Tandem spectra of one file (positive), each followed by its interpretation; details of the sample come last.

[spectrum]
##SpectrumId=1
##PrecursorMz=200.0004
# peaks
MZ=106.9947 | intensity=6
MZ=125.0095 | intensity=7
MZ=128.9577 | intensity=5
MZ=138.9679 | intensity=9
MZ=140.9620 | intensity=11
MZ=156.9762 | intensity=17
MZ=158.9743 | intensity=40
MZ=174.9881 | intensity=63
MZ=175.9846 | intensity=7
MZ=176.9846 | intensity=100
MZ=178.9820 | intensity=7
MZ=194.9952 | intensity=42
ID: Likely inorganic or metal-containing ion. Elutes at 302 s.

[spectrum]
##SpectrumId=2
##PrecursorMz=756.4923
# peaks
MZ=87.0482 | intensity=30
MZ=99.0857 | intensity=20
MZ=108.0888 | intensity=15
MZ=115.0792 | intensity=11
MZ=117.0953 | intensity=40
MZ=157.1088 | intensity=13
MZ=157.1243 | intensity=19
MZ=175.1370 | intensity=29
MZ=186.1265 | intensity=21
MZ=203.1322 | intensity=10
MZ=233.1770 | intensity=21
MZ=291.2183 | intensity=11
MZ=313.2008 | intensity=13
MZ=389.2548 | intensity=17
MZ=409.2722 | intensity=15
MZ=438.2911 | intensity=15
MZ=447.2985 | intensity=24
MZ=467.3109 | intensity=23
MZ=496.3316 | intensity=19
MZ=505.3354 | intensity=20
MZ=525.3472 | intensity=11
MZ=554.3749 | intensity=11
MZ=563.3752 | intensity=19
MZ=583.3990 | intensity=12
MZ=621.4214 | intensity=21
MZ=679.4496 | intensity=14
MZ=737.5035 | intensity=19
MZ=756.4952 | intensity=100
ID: Best ion formula, uncertain: C40H70NO12+. A better scan would help confirm this. Elutes at 588 s.
Fragment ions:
- 756.4952 = C40H70NO12+ precursor
- 679.4496 = C38H63O10+ loss of C2H7NO2
- 554.3749 = C30H52NO8+
- 525.3472 = C29H49O8+
- 496.3316 = C27H46NO7+
- 447.2985 = C23H43O8+
- 438.2911 = C24H40NO6+
- 389.2548 = C20H37O7+
- 313.2008 = C17H29O5+
- 291.2183 = C15H31O5+
- 233.1770 = C12H25O4+
- 157.1243 = C9H17O2+

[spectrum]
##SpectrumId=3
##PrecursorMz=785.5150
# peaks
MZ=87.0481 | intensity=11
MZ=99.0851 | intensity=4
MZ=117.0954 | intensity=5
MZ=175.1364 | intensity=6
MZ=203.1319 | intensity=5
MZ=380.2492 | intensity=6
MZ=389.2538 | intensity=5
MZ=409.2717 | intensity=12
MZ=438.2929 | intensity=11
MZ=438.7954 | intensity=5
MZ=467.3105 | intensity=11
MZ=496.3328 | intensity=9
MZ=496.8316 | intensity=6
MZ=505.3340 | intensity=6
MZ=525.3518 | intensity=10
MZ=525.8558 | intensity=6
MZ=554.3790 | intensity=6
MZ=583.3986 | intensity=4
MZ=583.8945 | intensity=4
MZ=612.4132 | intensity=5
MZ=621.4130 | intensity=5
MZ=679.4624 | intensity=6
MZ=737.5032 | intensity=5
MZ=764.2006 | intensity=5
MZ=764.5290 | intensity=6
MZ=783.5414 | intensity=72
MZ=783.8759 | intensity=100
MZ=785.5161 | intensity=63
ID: Best ion formula, uncertain: C41H74N2O10P+. A better scan would help confirm this. Elutes at 589 s.

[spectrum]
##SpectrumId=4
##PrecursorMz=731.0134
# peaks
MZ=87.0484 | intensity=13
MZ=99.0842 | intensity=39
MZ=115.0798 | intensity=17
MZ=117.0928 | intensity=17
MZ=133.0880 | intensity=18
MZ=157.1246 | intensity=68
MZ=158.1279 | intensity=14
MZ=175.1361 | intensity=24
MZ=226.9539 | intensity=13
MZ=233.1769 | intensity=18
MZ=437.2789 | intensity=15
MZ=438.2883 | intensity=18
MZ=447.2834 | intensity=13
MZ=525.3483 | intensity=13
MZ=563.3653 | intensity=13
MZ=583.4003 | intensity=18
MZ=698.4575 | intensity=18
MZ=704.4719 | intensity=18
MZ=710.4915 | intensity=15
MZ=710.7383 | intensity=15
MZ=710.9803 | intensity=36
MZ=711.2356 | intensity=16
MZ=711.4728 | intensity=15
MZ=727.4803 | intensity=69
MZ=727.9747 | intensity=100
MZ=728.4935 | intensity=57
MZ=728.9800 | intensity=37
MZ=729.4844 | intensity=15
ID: No confident formula. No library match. Elutes at 603 s.

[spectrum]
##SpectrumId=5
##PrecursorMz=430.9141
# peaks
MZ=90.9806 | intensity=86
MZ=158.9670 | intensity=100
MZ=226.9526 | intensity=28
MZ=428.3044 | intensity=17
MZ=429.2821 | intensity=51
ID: Likely inorganic or metal-containing ion. Elutes at 646 s.

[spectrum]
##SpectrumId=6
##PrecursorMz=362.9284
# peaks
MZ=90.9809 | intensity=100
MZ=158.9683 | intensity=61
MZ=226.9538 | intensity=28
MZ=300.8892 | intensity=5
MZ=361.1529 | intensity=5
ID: Likely inorganic or metal-containing ion. Elutes at 666 s.

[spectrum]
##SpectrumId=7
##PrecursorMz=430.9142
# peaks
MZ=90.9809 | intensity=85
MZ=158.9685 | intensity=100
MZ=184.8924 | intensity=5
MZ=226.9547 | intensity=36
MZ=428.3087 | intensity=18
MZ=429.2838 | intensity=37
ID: Likely salt cluster ion: C6H6O12Na7+. Elutes at 684 s.

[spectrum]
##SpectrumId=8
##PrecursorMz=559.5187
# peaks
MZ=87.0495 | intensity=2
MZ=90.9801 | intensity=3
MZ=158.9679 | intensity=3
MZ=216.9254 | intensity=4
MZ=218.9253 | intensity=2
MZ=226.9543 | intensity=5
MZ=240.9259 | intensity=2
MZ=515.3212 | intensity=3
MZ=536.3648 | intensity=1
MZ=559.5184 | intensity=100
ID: Likely inorganic or metal-containing ion. Elutes at 686 s.

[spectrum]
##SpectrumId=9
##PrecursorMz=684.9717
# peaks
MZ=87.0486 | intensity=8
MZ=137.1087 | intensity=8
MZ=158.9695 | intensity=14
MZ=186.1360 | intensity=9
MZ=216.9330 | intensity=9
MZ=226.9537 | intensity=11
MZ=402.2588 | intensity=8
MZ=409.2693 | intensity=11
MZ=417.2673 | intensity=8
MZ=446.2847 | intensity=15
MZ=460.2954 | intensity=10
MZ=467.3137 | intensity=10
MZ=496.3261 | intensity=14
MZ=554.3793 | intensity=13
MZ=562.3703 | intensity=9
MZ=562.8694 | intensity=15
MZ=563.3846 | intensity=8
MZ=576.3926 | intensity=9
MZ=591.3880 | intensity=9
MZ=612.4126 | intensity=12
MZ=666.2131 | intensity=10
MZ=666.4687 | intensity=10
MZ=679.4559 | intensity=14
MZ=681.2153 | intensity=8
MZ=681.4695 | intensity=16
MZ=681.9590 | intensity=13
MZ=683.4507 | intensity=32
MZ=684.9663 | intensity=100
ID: No confident formula. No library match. Elutes at 707 s.

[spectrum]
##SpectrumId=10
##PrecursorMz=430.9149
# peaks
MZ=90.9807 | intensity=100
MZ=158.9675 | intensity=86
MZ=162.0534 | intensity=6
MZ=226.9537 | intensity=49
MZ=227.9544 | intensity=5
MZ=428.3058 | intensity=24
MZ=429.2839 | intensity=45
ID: Likely salt cluster ion: C6H6O12Na7+. Elutes at 717 s.

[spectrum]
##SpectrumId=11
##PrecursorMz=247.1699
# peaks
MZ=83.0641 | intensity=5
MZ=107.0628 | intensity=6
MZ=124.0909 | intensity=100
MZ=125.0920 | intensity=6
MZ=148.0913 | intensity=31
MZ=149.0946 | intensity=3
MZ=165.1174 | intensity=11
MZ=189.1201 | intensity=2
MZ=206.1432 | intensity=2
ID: Best ion formula, uncertain: C12H19N6+. A better scan would help confirm this. Some main peaks are unassigned, so the spectrum may be mixed. Elutes at 735 s.

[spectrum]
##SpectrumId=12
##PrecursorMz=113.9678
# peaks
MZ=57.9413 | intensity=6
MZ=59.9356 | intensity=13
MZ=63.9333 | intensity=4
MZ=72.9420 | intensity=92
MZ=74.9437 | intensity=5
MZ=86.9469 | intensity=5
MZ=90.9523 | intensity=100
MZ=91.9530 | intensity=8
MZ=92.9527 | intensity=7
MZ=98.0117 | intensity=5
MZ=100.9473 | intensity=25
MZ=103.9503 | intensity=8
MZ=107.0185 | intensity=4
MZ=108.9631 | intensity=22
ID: Likely inorganic or metal-containing ion. Elutes at 746 s.

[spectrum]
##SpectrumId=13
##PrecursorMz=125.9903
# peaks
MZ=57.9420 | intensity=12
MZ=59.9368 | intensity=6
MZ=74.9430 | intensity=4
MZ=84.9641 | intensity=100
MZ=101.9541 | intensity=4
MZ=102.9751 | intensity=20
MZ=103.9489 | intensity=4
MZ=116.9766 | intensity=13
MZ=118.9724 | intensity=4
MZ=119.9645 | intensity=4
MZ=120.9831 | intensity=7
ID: Likely inorganic or metal-containing ion. Elutes at 746 s.

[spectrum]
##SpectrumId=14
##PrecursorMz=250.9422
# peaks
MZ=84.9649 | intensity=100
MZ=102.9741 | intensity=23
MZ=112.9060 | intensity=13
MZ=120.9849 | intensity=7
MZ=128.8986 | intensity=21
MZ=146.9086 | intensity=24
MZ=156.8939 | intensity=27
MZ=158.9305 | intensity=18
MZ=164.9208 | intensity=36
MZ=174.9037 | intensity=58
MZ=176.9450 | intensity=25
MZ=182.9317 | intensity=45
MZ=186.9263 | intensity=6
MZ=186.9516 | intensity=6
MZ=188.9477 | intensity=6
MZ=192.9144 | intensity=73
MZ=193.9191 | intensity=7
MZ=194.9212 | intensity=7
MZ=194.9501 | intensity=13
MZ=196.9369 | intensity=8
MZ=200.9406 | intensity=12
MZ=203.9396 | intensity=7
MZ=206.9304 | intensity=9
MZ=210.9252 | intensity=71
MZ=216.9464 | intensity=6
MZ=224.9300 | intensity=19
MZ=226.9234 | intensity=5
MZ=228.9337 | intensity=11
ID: Likely inorganic or metal-containing ion. Elutes at 747 s.

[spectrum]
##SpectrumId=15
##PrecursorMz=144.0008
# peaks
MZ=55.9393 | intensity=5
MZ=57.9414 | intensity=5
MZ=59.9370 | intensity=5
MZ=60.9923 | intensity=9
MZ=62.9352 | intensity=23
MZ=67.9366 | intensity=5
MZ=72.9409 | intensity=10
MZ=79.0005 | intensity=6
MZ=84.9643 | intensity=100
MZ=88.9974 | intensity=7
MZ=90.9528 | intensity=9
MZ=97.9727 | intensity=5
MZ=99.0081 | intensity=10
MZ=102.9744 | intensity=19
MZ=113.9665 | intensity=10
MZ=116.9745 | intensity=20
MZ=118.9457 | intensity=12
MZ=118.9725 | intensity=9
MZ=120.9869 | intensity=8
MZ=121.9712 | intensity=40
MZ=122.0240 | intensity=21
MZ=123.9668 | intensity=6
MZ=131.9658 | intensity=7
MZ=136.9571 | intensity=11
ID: Likely inorganic or metal-containing ion. Elutes at 748 s.

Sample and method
Instrument: impact
Run type: blank
Method: LC-MS C18 positive ESI, maXis Impact
